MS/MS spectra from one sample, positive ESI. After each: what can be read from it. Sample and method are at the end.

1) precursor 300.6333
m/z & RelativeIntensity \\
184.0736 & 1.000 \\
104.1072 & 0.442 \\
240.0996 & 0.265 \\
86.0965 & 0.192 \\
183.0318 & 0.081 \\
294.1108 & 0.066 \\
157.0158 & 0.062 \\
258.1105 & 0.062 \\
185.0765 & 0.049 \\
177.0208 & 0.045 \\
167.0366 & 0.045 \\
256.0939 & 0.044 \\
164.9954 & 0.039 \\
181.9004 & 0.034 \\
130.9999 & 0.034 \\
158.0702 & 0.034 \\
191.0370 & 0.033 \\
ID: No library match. No confident formula. Small ions: 86.0965 C5H12N+.

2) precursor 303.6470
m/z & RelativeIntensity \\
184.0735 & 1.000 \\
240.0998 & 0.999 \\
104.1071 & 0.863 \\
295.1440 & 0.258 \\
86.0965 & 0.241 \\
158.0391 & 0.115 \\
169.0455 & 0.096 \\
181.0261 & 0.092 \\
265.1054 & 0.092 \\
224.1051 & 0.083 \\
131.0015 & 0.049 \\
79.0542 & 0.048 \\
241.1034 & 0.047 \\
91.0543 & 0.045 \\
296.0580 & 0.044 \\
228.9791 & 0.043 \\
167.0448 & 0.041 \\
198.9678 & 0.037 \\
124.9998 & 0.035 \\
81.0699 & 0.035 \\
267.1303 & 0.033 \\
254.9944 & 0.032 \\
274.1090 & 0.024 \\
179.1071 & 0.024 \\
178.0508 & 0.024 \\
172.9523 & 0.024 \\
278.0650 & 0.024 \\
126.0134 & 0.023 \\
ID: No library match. No confident formula. Small ions: 86.0965 C5H12N+.

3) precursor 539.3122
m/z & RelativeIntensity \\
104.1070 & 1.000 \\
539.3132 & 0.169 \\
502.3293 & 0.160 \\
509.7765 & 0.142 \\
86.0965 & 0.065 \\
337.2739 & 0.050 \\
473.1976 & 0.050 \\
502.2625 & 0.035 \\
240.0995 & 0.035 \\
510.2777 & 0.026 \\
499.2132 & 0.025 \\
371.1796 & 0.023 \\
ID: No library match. No confident formula. Small ions: 104.1070 C5H14NO+, 86.0965 C5H12N+.

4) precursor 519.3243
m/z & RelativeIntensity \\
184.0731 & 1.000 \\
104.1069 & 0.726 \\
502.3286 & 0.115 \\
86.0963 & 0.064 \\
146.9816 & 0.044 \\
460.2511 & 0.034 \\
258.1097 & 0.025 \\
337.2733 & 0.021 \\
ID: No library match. No confident formula. Small ions: 104.1069 C5H14NO+, 86.0963 C5H12N+.

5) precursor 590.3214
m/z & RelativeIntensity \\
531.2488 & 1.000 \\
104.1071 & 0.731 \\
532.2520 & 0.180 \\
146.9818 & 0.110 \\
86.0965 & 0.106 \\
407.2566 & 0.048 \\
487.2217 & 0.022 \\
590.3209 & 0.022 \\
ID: A weak lead: LPC 22:6, C30H50NO7P, [M+Na]+. (p = 0.68).
Peak assignments: 590.3209: C30H50NNaO7P+ precursor | 531.2488: C27H41NaO7P+ (loss of C3H9N) | 146.9818: C2H5NaO4P+ | 104.1071: C5H14NO+ | 86.0965: C5H12N+

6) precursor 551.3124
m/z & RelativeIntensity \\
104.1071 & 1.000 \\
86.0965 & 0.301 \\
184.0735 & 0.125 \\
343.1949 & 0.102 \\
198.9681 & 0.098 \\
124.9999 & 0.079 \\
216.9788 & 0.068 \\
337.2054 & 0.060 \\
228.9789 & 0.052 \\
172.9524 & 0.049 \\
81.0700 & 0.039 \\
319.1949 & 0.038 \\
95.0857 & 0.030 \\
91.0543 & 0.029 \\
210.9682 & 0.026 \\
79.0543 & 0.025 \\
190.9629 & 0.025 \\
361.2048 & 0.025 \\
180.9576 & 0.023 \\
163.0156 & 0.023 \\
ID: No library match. No confident formula. Small ions: 104.1071 C5H14NO+, 86.0965 C5H12N+.

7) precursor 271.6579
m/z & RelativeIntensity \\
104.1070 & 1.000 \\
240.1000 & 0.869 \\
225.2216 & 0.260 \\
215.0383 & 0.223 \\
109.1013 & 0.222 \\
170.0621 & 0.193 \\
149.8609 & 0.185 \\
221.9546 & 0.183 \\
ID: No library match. No confident formula.

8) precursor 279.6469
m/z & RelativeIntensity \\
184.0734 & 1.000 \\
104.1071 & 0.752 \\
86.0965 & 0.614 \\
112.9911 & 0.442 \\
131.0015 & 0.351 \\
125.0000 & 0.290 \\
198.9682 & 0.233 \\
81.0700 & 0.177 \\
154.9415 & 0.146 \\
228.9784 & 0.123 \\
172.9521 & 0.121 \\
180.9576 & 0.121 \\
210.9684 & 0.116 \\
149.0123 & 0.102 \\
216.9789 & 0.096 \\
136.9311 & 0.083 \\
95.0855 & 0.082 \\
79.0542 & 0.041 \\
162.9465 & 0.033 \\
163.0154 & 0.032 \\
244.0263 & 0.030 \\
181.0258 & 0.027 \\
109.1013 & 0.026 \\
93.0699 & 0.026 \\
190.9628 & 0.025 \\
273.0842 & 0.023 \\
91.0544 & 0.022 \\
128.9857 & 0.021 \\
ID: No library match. No confident formula.

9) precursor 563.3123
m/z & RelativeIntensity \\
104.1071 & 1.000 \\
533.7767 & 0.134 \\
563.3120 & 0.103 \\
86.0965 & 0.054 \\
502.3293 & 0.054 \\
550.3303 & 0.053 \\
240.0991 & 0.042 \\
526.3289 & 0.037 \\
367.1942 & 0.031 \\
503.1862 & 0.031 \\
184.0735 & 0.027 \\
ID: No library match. No confident formula. Small ions: 104.1071 C5H14NO+, 86.0965 C5H12N+.

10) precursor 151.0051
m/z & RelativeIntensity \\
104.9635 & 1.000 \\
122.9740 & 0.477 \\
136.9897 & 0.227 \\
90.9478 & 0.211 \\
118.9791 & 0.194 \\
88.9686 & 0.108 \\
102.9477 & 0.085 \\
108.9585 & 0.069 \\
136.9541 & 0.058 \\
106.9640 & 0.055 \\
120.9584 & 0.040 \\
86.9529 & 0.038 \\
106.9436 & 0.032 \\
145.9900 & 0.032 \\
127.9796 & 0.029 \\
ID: Likely inorganic or metal-containing ion. (p = 0.80).

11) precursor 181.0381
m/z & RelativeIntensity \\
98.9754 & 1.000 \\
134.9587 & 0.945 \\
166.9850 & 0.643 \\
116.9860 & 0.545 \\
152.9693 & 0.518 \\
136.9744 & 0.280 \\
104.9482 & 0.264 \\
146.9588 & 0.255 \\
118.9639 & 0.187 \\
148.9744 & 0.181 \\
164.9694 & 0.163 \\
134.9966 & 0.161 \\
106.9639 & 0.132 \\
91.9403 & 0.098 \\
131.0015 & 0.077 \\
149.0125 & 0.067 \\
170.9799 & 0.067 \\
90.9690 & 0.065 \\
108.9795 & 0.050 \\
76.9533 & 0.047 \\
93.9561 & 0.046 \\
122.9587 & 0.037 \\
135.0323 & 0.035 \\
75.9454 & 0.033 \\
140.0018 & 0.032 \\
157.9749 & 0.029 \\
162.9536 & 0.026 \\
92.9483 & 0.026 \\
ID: Likely inorganic or metal-containing ion. (p = 0.80).

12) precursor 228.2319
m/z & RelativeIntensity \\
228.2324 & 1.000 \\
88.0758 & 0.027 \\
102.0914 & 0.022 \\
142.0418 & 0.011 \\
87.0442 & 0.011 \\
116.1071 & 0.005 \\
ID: Tentatively Tetradecanamide, CCCCCCCCCCCCCC(N)=O or a related isomer (C14H29NO, [M+H]+). (p = 0.59).
Candidates for C14H29NO [M+H]+, with the chance of each: 0.49 Tetradecanamide, CCCCCCCCCCCCCC(N)=O | 0.03 NN-Dimethyllauramide, CCCCCCCCCCCC(=O)N(C)C | 0.48 not listed
Peak assignments: 228.2324: C14H30NO+ precursor | 116.1071: C6H14NO+ | 102.0914: C5H12NO+ | 88.0758: C4H10NO+

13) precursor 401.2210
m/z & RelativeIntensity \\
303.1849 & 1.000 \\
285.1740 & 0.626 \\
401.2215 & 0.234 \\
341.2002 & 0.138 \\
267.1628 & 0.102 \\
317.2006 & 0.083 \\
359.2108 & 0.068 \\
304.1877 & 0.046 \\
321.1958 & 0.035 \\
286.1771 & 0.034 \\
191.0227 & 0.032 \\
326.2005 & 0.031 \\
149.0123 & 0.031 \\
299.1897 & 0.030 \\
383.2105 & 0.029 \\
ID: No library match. Formula candidates: C18H33N4O4S+ (92% of fragment height). Neutral losses: C2H4O2 to 341.2002.

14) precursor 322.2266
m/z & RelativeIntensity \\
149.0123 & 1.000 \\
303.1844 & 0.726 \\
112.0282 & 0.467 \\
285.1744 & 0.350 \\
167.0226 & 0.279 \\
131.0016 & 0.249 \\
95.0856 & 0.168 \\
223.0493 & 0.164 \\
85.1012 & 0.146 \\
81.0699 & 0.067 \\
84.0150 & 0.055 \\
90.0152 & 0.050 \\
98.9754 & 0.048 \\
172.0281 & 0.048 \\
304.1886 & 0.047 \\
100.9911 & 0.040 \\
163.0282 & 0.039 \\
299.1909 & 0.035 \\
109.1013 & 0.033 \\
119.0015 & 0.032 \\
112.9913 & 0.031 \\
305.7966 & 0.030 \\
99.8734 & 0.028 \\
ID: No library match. No confident formula. Small ions: 95.0856 C7H11+, 85.1012 C6H13+, 81.0699 C6H9+.

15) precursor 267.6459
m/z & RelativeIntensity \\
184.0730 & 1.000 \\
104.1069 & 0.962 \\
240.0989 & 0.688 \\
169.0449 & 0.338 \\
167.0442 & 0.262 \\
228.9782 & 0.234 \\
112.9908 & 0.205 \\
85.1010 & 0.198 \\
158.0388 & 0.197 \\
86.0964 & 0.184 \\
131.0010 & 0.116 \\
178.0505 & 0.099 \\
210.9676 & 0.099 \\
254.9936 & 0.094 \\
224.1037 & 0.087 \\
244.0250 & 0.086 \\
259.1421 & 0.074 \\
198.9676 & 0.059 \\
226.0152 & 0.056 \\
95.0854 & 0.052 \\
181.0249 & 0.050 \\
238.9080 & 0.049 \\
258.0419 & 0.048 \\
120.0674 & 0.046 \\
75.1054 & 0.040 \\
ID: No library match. No confident formula.

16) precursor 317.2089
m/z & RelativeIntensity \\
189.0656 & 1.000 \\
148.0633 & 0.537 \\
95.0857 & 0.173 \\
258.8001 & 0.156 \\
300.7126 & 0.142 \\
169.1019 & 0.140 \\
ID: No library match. No confident formula. Small ions: 95.0857 C7H11+.

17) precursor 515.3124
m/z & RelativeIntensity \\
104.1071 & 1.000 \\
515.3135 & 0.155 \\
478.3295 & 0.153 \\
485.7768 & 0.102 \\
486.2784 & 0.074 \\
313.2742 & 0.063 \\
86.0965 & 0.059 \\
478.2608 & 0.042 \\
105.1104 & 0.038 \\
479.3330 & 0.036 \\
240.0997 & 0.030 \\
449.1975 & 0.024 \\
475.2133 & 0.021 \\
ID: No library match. No confident formula. Small ions: 104.1071 C5H14NO+, 86.0965 C5H12N+.

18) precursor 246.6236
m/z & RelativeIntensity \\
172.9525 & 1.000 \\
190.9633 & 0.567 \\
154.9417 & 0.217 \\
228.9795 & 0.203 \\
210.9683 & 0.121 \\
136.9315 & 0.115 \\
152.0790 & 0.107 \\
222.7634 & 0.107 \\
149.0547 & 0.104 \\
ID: Likely inorganic or metal-containing ion. (p = 0.80).

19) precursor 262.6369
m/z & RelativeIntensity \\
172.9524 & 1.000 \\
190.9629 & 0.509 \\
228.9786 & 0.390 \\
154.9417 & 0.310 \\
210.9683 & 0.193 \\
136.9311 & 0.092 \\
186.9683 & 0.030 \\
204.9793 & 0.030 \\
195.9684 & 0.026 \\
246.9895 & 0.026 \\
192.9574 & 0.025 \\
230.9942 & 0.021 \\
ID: Likely inorganic or metal-containing ion. (p = 0.65).
